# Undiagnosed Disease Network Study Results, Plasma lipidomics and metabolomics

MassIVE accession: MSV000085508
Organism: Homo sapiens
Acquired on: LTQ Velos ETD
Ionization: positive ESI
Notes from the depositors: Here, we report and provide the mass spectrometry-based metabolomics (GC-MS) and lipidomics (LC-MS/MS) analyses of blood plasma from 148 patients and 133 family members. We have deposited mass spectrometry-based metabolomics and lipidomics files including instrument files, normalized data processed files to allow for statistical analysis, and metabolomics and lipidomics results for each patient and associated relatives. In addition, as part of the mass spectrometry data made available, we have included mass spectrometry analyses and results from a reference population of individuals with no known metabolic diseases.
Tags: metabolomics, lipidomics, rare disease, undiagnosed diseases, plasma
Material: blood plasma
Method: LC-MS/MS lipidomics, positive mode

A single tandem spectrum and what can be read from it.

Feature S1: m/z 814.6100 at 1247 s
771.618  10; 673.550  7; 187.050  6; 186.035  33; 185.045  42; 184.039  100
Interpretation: Tentatively the lipid PC 38:3 (C46H86NO8P, [M+H]+). What was isolated is the M+2 isotope of that ion. Estimated probability 0.57.
